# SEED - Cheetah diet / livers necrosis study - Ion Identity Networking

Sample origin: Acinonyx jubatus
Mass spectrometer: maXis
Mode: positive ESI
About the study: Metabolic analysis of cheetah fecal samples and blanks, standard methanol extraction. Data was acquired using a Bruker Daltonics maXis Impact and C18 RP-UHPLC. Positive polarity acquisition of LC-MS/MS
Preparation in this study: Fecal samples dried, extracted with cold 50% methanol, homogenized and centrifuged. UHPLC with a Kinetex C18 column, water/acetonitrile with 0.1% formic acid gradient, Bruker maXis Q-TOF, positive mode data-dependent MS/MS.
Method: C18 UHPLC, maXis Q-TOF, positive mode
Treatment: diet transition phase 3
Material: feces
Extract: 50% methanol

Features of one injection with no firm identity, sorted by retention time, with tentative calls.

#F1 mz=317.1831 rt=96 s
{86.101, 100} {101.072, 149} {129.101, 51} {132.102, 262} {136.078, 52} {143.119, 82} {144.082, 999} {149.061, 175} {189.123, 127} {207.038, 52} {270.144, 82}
Tentative composition C13H25N4O5+. This spectrum alone may not be enough to confirm it. (p = 0.73).
Fragment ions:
101.072 C4H9N2O+
132.102 C6H14NO2+
143.119 C7H15N2O+
144.082 C10H10N+
149.061 C9H9O2+
Possible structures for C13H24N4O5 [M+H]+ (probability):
0.11 Gly-Leu-Gln, CC(C)CC(NC(=O)CN)C(=O)NC(CCC(N)=O)C(=O)O
0.08 Gly-Ile-Gln, CCC(C)C(NC(=O)CN)C(=O)NC(CCC(N)=O)C(=O)O
0.81 other

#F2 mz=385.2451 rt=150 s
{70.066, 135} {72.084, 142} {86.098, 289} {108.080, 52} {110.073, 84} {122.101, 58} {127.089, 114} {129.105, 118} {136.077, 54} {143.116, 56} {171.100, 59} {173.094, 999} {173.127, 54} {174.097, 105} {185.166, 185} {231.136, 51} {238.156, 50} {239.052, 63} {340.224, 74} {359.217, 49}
Tentative composition C18H33N4O5+. This spectrum alone may not be enough to confirm it. (p = 0.56).
Fragment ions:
70.066 C4H8N+
110.073 C5H8N3+
136.077 C8H10NO+
173.094 C7H13N2O3+
185.166 C10H21N2O+
231.136 C10H19N2O4+
238.156 C12H20N3O2+
340.224 C17H30N3O4+ (CH3NO lost)

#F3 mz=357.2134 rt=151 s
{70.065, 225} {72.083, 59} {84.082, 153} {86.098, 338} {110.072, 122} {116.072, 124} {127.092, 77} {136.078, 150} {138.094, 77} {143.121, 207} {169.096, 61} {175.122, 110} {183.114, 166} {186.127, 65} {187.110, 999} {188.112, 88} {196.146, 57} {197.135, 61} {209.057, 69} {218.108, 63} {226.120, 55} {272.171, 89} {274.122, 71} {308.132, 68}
Tentative composition C16H29N4O5+. (p = 0.76).
Fragment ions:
70.065 C4H8N+
84.082 C5H10N+
110.072 C5H8N3+
116.072 C5H10NO2+
183.114 C9H15N2O2+
187.110 C8H15N2O3+
196.146 C10H18N3O+
226.120 C10H16N3O3+

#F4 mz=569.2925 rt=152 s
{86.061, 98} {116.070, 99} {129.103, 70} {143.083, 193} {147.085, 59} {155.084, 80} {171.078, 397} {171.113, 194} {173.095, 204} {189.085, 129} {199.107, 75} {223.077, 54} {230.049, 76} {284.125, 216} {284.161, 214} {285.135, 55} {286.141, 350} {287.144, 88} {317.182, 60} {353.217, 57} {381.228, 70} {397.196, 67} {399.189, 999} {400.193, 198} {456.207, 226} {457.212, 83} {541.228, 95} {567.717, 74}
Tentative composition C25H41N6O9+. (p = 0.69).
Fragment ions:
86.061 C4H8NO+
116.070 C5H10NO2+
129.103 C6H13N2O+
143.083 C6H11N2O2+
171.078 C7H11N2O3+
171.113 C8H15N2O2+
173.095 C10H11N3+•
223.077 C15H11O2+
284.125 C12H18N3O5+
286.141 C12H20N3O5+
317.182 C13H25N4O5+
397.196 C14H29N4O9+
399.189 C17H27N4O7+

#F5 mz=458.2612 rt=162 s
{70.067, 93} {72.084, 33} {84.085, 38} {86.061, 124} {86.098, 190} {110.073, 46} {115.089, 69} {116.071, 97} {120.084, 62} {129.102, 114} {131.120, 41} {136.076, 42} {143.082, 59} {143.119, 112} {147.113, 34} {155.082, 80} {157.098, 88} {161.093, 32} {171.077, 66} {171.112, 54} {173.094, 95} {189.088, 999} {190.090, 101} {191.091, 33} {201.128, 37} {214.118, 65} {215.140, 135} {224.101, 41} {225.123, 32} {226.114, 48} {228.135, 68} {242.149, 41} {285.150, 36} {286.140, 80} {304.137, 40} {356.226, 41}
By mass alone: 171.077 C7H11N2O3+, 143.082 C6H11N2O2+, 116.071 C5H10NO2+, 86.098 C5H12N+, 86.061 C4H8NO+. Possible markers: 86.098 (leucine or isoleucine immonium).

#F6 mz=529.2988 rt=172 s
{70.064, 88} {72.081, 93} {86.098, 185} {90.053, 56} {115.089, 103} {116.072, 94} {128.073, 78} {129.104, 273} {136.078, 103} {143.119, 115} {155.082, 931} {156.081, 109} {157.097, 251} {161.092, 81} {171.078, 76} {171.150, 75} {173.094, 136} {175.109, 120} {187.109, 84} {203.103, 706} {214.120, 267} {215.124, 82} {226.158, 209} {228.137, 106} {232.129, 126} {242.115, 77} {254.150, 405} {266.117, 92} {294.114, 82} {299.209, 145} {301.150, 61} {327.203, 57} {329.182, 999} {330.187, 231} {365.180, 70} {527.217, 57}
By mass alone: 143.119 C7H15N2O+, 72.081 C4H10N+.

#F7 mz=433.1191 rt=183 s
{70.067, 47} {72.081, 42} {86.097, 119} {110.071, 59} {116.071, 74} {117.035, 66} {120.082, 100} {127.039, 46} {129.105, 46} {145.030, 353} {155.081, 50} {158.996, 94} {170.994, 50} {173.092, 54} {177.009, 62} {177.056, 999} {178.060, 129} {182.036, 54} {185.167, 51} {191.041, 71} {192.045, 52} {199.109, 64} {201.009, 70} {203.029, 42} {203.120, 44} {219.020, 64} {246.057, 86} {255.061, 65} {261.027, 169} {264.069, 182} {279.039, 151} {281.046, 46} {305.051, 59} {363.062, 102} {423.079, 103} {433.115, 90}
By mass alone: 173.092 C7H13N2O3+, 120.082 C8H10N+, 116.071 C5H10NO2+, 86.097 C5H12N+.

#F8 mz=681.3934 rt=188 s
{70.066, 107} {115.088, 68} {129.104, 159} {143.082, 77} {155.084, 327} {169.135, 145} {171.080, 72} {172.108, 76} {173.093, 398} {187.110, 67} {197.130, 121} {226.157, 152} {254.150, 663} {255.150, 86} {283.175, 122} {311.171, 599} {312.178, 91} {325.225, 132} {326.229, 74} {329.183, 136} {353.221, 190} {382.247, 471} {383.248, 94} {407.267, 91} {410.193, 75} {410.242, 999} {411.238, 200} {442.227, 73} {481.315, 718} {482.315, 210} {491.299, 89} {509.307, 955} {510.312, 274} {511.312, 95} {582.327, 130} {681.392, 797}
By mass alone: 173.093 C7H13N2O3+, 172.108 C7H14N3O2+, 143.082 C6H11N2O2+, 129.104 C6H13N2O+, 70.066 C4H8N+.

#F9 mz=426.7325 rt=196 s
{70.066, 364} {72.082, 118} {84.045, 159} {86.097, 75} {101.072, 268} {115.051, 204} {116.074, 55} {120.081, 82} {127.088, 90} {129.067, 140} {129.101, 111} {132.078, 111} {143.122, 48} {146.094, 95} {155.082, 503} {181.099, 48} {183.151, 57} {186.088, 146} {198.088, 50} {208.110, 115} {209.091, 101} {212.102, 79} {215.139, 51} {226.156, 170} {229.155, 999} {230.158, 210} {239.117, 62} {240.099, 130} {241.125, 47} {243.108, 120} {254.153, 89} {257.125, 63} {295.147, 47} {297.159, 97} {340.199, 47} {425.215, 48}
By mass alone: 127.088 C6H11N2O+, 120.081 C8H10N+, 101.072 C4H9N2O+, 86.097 C5H12N+, 84.045 C4H6NO+, 72.082 C4H10N+, 70.066 C4H8N+. Possible markers: 84.045 (glutamate or glutamine fragment), 70.066 (proline immonium).

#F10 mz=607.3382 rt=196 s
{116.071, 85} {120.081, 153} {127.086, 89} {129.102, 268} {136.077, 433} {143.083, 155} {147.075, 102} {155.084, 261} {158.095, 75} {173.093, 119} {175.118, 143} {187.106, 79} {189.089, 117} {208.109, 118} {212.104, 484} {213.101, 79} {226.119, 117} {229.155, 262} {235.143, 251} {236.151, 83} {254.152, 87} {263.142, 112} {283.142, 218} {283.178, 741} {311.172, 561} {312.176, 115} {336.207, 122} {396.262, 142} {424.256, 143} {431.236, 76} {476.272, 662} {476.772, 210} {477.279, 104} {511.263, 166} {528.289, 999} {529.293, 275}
By mass alone: 120.081 C8H10N+, 116.071 C5H10NO2+. Possible markers: 120.081 (phenylalanine immonium).

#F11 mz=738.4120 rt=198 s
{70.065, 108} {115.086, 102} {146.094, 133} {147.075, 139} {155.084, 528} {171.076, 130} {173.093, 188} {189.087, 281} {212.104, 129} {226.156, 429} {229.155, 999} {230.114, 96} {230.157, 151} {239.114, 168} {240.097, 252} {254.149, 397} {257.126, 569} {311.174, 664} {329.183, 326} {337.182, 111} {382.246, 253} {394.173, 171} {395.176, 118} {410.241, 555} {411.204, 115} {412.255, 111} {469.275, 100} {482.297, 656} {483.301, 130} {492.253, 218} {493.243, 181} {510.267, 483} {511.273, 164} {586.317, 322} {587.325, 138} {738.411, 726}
By mass alone: 173.093 C7H13N2O3+, 70.065 C4H8N+.

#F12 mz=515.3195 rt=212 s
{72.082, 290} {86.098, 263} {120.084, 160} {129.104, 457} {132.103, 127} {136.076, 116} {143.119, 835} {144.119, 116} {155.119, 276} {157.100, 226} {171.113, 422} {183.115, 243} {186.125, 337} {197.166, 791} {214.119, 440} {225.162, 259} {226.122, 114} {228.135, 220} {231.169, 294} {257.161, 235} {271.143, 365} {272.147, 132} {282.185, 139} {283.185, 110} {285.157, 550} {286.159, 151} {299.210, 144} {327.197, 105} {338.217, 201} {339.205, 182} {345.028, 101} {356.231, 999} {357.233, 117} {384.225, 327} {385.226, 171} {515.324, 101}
Tentative composition C23H43N6O7+. (p = 0.54).
Fragment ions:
72.082 C4H10N+
129.104 C6H13N2O+
132.103 C6H14NO2+
136.076 C8H10NO+
143.119 C7H15N2O+
155.119 C8H15N2O+
186.125 C8H16N3O2+
197.166 C11H21N2O+
214.119 C9H16N3O3+
225.162 C12H21N2O2+
228.135 C10H18N3O3+
257.161 C11H21N4O3+
271.143 C11H19N4O4+
285.157 C12H21N4O4+
299.210 C14H27N4O3+
339.205 C16H27N4O4+
356.231 C16H30N5O4+
384.225 C17H30N5O5+
515.324 precursor

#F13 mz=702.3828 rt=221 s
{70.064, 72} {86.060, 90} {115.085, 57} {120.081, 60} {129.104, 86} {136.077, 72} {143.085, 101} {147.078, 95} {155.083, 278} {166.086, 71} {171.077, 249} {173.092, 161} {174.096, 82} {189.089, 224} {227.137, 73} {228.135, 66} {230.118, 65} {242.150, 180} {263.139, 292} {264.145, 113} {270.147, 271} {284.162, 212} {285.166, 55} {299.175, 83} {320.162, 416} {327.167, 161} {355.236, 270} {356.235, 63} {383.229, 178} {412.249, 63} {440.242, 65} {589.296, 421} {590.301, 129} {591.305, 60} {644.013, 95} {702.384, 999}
Formula candidates: C40H50F2N5O4+, score 0.29; C37H51F3N5O5+, score 0.14. By mass alone: 173.092 C7H13N2O3+, 171.077 C7H11N2O3+, 129.104 C6H13N2O+, 120.081 C8H10N+, 86.060 C4H8NO+.

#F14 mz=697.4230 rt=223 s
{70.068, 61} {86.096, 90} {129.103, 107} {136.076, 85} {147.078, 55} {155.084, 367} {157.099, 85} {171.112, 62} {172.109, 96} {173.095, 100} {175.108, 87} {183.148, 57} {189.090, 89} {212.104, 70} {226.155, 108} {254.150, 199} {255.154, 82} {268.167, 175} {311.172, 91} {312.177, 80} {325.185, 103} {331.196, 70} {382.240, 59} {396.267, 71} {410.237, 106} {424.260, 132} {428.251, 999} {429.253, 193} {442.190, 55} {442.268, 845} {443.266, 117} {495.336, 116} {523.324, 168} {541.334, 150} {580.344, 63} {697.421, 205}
By mass alone: 86.096 C5H12N+.

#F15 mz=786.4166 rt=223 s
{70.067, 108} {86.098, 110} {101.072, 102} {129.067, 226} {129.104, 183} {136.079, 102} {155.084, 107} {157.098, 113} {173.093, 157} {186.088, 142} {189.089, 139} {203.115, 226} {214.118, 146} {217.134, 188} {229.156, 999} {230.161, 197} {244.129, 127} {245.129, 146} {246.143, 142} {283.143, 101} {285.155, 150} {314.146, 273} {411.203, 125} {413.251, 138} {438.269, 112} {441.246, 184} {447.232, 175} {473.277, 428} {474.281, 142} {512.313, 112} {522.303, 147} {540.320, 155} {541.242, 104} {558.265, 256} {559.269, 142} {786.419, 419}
By mass alone: 129.104 C6H13N2O+, 101.072 C4H9N2O+.
